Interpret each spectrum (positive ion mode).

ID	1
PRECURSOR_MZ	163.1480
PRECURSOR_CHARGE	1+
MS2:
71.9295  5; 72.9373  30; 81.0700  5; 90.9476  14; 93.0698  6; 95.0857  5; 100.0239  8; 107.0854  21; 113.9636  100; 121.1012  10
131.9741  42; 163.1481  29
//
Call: Best ion formula, uncertain: C12H19+. Possibly formed in the source. Some main peaks are unassigned, so the spectrum may be mixed. Retention 461 s.

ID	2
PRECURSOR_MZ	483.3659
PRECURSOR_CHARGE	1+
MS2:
78.9692  1; 115.0365  38 [C3H8NaO3+]; 357.1337  2; 417.2628  2; 483.3654  100 [C26H52NaO6+ (precursor)]
//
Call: Best ion formula, uncertain: C26H52NaO6+. This scan alone may not settle the call. Retention 462 s.
Ranked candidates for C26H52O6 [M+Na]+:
2-(hydroxymethyl)-6-icosoxyoxane-3,4,5-triol, CCCCCCCCCCCCCCCCCCCCOC1OC(CO)C(O)C(O)C1O (0.09)
2-[2-[2-(2-hydroxyethoxy)ethoxy]ethoxy]ethyl octadecanoate, CCCCCCCCCCCCCCCCCC(=O)OCCOCCOCCOCCO (0.04)
not listed (0.87)

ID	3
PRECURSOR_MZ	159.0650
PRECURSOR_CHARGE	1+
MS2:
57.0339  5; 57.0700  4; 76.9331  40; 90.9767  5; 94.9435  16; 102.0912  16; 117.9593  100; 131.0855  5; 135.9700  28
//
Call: Likely inorganic or metal-containing ion. Retention 464 s.

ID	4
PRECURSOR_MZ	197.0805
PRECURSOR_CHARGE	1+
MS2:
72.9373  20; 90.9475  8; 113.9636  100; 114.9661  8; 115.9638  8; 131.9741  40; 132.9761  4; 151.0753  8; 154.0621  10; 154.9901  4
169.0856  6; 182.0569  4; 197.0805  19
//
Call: Ion C10H13O4+, likely [M+H]+ of C10H12O4; structure open. Some main peaks are unassigned, so the spectrum may be mixed. Retention 464 s.

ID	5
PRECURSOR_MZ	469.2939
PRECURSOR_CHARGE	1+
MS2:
95.0850  8 [C7H11+]; 105.0705  6 [C8H9+]; 126.0348  6; 126.8277  6; 155.0115  6; 197.0806  100 [C10H13O4+]; 218.9918  6; 231.1016  11 [C14H15O3+]; 235.0940  7; 284.9828  6
377.1678  6; 469.2931  34 [C29H41O5+ (precursor)]
//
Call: Best ion formula, uncertain: C29H41O5+. Retention 464 s.

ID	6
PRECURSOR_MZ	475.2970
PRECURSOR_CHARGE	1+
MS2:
57.0703  27 [C4H9+]; 71.9714  5; 77.8968  5; 101.0040  5; 110.1315  6; 251.0459  83 [C12H12O4P+]; 307.1088  89 [C16H20O4P+]; 309.3799  6; 363.1714  100 [C20H28O4P+]; 364.1746  7
419.2342  7 [C24H36O4P+ loss of C4H8]
//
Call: Tentatively bis(2,4-ditert-butylphenyl) hydrogen phosphate, CC(C)(C)c1ccc(OP(=O)(O)Oc2ccc(C(C)(C)C)cc2C(C)(C)C)c(C(C)(C)C)c1 (C28H43O4P, [M+H]+). Retention 465 s.
Ranked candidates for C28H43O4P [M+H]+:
bis(2,4-ditert-butylphenyl) hydrogen phosphate, CC(C)(C)c1ccc(OP(=O)(O)Oc2ccc(C(C)(C)C)cc2C(C)(C)C)c(C(C)(C)C)c1 (0.58)
not listed (0.42)

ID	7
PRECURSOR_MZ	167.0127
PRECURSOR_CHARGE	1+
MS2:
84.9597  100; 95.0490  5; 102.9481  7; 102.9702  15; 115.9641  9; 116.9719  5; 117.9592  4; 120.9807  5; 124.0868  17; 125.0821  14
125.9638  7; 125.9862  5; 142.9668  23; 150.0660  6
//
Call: Likely inorganic or metal-containing ion. Retention 465 s.

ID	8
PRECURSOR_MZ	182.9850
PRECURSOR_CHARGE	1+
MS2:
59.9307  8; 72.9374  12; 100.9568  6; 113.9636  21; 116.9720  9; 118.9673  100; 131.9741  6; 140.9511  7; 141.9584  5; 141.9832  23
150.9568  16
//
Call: Likely inorganic or metal-containing ion. Retention 465 s.

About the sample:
Sample origin: Mus musculus
Instrument: Q Exactive
Time: pre sleep deprivation
Extract: methanol-water (1:1)
Treatment: MV
Latitude and longitude as deposited: 42.06 N, 87.67 W
Strain: C57BL/6N
Method: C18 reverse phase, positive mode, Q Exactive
Sleep: ad libitum
Material: stool
Dataset: ONR Primary - Stool
